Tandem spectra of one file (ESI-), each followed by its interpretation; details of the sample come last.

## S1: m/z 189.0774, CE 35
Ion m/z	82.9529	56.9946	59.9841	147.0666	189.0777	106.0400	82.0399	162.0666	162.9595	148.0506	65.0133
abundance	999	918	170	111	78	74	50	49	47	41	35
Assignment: Tentative composition C8H13O5-. Some main peaks are unassigned, so the spectrum may be mixed. The spectrum may be mixed. Elutes at 31 s.

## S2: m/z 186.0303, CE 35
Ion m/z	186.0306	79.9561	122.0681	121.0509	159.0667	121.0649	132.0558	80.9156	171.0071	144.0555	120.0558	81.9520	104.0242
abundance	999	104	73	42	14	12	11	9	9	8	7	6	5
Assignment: By mass alone: 121.0509 C4H9O4-. Elutes at 119 s.

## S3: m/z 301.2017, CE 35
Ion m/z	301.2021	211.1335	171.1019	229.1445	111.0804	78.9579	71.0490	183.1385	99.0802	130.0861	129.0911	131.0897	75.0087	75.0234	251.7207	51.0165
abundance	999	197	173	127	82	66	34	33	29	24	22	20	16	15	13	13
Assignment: Ion C16H29O5-, likely [M-H]- of C16H30O5; structure open. Elutes at 138 s.

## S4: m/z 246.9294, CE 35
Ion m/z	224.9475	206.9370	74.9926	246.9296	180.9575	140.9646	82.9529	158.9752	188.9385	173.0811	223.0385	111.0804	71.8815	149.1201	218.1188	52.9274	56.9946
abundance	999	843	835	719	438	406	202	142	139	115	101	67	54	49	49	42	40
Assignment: Reads as inorganic or metal-containing ion. Elutes at 166 s.

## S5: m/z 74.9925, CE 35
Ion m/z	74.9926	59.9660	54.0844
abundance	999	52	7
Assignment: Reads as inorganic or metal-containing ion. A better scan would help confirm this. The spectrum may be mixed. Elutes at 234 s.

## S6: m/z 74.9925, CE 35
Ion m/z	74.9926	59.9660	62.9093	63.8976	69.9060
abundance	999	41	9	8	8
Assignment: Reads as inorganic or metal-containing ion. The spectrum may be mixed. Elutes at 276 s.

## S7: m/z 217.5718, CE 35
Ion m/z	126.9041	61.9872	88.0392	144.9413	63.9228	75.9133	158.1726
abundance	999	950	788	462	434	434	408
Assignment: Reads as inorganic or metal-containing ion. Elutes at 355 s.

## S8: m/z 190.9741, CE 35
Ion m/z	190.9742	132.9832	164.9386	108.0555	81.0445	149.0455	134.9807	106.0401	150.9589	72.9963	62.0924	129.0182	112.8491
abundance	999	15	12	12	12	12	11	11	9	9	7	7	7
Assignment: Reads as inorganic or metal-containing ion. A better scan would help confirm this. Elutes at 483 s.

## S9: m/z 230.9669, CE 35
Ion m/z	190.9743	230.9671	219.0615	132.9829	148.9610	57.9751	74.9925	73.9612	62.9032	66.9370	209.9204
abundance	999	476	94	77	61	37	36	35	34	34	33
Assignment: Reads as inorganic or metal-containing ion. Elutes at 515 s.

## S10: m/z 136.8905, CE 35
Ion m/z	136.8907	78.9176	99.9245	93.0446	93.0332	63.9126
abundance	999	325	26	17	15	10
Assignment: Reads as inorganic or metal-containing ion. The spectrum may be mixed. Elutes at 586 s.

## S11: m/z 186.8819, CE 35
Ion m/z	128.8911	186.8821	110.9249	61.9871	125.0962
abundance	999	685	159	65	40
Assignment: Reads as inorganic or metal-containing ion. Elutes at 662 s.

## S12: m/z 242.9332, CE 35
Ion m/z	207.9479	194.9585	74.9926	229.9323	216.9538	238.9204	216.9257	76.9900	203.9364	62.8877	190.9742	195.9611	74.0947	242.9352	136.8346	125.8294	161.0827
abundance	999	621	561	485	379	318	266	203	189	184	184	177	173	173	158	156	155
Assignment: Reads as inorganic or metal-containing ion. Elutes at 731 s.

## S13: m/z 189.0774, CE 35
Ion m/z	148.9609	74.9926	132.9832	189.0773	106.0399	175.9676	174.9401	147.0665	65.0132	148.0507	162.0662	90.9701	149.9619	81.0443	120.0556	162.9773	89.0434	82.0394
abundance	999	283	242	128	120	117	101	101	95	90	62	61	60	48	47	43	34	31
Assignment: Losses from the precursor: C2H2O to 147.0665. By mass alone: 147.0665 C6H11O4-. Elutes at 768 s.

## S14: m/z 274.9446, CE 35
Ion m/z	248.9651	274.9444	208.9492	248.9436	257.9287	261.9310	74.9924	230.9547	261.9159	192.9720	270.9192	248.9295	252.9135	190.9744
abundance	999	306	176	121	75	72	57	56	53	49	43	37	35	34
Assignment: Reads as inorganic or metal-containing ion. Elutes at 809 s.

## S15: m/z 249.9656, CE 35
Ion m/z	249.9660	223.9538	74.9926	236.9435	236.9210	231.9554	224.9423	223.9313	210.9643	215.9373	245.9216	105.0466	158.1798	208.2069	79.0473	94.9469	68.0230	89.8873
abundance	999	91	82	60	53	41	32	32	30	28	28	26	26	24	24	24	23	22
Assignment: Reads as inorganic or metal-containing ion. Elutes at 841 s.

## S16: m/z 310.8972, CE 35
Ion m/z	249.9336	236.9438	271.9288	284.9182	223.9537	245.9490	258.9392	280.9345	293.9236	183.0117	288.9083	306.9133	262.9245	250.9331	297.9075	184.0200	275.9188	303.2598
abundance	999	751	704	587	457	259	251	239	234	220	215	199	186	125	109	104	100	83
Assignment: Reads as inorganic or metal-containing ion. Elutes at 853 s.

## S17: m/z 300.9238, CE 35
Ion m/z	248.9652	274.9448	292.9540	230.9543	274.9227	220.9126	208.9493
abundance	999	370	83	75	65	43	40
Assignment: Reads as inorganic or metal-containing ion. Elutes at 857 s.

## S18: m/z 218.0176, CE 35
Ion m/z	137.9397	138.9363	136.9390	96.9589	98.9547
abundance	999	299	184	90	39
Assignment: Reads as inorganic or metal-containing ion. The spectrum may be mixed. Elutes at 876 s.

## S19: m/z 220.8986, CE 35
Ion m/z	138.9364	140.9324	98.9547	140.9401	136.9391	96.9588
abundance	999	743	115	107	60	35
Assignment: Reads as inorganic or metal-containing ion. Elutes at 887 s.

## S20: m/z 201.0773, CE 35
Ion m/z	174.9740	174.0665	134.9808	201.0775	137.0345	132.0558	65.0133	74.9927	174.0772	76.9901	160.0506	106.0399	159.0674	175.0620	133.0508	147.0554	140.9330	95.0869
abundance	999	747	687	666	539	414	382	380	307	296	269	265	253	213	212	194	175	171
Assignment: Losses from the precursor: HCN to 174.0665, C2H2O to 159.0674. By mass alone: 133.0508 C5H9O4-, 95.0869 C7H11-. Elutes at 917 s.

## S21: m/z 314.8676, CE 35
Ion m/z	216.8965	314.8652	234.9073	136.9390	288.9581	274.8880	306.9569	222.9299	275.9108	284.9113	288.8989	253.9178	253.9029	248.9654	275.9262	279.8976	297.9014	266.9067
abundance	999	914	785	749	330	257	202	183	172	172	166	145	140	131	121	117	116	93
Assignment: Reads as inorganic or metal-containing ion. Elutes at 918 s.

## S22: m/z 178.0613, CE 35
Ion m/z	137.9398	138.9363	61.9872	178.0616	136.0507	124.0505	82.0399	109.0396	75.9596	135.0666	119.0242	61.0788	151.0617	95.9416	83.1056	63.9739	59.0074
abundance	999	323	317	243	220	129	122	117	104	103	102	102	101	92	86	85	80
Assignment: Losses from the precursor: C2H2O to 136.0507. Elutes at 954 s.

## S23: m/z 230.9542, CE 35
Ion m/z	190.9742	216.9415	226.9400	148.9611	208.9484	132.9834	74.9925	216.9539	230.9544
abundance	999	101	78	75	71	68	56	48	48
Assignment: Reads as inorganic or metal-containing ion. The spectrum may be mixed. Elutes at 996 s.

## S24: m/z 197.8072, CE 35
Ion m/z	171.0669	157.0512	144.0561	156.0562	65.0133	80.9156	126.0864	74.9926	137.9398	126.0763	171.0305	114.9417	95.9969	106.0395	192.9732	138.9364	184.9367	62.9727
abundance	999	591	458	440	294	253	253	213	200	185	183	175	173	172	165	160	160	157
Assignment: Unknown. Elutes at 1031 s.

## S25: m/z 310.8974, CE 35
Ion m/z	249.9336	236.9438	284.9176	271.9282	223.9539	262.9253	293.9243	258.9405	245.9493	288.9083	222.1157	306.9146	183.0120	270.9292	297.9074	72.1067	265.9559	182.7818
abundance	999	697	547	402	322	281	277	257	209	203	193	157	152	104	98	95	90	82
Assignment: Reads as inorganic or metal-containing ion. Elutes at 1064 s.

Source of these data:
MS platform: Q Exactive
Study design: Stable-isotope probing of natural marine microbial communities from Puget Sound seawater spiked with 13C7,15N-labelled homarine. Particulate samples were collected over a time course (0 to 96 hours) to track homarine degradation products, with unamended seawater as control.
Method: HILIC negative mode DDA
Run type: pooled QC
This injection: material: Marine particulate matter; chromatography: HILIC; SeQuant ZIC- pHILIC (150 x 2.1mm,5um)
Data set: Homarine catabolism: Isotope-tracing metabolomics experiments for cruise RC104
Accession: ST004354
